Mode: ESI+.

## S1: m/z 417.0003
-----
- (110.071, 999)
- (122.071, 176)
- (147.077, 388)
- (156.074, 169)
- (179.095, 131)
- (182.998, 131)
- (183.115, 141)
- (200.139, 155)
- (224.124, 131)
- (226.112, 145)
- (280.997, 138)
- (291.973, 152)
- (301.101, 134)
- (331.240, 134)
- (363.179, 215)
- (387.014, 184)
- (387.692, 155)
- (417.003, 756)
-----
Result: Fragments with one fitting formula: 122.071 C6H8N3+. No confident formula. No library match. Eluted at 137 s.

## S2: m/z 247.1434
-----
- (85.030, 92)
- (101.059, 30)
- (117.057, 20)
- (118.067, 83)
- (142.064, 28)
- (144.081, 116)
- (146.059, 257) <C9H8NO+>
- (160.069, 20)
- (161.106, 20)
- (170.061, 48)
- (188.070, 999) <C11H10NO2+ (C3H9N lost)>
- (188.110, 23)
- (189.072, 117)
- (190.070, 20)
- (247.146, 132) <C14H19N2O2+ precursor>
-----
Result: Ion formula C14H19N2O2+; adduct and structure open. This scan alone may not settle the call. Eluted at 138 s.

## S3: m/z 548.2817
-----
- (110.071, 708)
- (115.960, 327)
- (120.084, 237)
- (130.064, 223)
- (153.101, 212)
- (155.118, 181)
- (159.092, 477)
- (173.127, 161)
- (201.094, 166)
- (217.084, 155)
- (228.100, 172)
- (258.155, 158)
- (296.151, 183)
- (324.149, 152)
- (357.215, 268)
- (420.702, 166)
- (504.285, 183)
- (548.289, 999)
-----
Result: Fragments with one fitting formula: 155.118 C8H15N2O+, 130.064 C9H8N+. Often a marker: 130.064 (indole methylene); isomers are possible. No confident formula. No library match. Eluted at 179 s.

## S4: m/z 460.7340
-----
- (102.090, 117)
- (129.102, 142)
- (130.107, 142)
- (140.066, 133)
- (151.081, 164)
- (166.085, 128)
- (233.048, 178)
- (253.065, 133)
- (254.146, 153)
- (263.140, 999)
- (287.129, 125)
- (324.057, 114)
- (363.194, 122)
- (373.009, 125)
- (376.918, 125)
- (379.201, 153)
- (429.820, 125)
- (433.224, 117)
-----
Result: Fragments with one fitting formula: 129.102 C6H13N2O+. No confident formula. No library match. Eluted at 202 s.

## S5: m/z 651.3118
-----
- (86.099, 51)
- (127.085, 65) <C6H11N2O+>
- (155.081, 230) <C7H11N2O2+>
- (157.098, 76)
- (185.090, 68) <C6H11N5O2+•>
- (235.107, 109) <C12H15N2O3+>
- (263.138, 372) <C14H19N2O3+>
- (264.139, 110)
- (302.160, 75)
- (351.175, 68)
- (352.169, 51)
- (371.173, 209) <C24H23N2O2+>
- (389.181, 155) <C19H25N4O5+>
- (390.188, 52) <C19H26N4O5+•>
- (545.997, 59)
- (555.267, 51)
- (616.118, 56)
- (651.312, 999) <C33H43N6O8+ precursor>
-----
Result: Ion formula probably C33H43N6O8+. This scan alone may not settle the call. Eluted at 231 s.

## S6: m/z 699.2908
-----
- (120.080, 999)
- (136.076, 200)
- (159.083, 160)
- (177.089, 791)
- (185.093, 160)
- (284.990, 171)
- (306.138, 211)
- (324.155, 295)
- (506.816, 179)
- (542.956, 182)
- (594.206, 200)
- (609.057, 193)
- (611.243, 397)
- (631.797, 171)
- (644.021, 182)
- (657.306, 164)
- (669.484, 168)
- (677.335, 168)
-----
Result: Fragments with one fitting formula: 136.076 C8H10NO+, 120.080 C8H10N+. Often a marker: 136.076 (tyrosine immonium), 120.080 (phenylalanine immonium); isomers are possible. No confident formula. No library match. Eluted at 231 s.

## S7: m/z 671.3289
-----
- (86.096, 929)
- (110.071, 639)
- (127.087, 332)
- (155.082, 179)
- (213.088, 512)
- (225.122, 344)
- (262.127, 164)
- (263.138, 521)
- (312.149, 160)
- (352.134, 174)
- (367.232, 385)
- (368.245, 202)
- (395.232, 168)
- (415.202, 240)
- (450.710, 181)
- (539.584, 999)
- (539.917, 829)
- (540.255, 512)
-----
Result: Fragments with one fitting formula: 110.071 C5H8N3+, 86.096 C5H12N+. Often a marker: 110.071 (histidine immonium), 86.096 (leucine or isoleucine immonium); isomers are possible. No confident formula. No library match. Eluted at 257 s.

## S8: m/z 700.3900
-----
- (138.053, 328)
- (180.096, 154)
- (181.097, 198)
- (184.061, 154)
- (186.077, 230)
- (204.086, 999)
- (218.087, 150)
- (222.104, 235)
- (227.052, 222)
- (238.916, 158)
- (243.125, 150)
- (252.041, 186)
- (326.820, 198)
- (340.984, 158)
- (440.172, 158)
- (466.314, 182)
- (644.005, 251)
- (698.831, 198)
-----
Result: Ion formula C35H58NO13+; adduct and structure open. This scan alone may not settle the call. Eluted at 291 s.

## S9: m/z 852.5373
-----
- (86.096, 121) <C5H12N+>
- (124.999, 67)
- (146.982, 53) <C2H5NaO4P+>
- (184.073, 999)
- (185.076, 49)
- (595.344, 23)
- (669.471, 411) <C41H65O7+>
- (670.475, 148)
- (671.485, 213)
- (672.491, 76)
- (791.448, 22)
- (793.466, 75)
- (794.461, 41)
- (795.476, 39)
- (796.484, 31)
- (808.000, 58)
- (836.547, 22)
- (852.537, 404) <C44H80NNaO11P+ precursor>
-----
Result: Ion formula probably C44H80NNaO11P+. This ion alone may not settle the call. Eluted at 628 s.

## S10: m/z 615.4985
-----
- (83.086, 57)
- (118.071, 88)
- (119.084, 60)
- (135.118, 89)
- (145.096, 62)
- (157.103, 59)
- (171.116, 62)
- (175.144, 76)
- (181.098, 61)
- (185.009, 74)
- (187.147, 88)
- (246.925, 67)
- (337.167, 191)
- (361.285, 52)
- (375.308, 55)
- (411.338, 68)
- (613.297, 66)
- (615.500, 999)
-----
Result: Ion formula C39H67O5+; adduct and structure open. This scan alone may not settle the call. Eluted at 764 s.

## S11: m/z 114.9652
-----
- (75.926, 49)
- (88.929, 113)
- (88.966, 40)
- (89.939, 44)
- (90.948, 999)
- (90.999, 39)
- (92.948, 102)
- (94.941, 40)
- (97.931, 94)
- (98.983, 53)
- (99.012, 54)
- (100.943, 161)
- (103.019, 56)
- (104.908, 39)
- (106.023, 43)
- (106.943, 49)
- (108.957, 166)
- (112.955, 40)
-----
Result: Reads as inorganic or metal-containing ion. Eluted at 900 s.

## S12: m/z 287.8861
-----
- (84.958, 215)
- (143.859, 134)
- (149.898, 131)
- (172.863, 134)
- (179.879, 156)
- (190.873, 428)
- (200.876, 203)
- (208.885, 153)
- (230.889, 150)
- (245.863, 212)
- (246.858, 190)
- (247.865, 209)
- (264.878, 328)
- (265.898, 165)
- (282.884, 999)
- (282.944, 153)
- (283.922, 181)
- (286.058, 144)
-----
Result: Reads as inorganic or metal-containing ion. Eluted at 900 s.

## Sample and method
Source: Homo sapiens
Mass spectrometer: maXis 4G
Preparation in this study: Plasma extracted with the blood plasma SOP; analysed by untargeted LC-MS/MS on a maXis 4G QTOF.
Clinical group: healthy
Material: blood plasma
Title: Nobel twin study blood plasma
Accession: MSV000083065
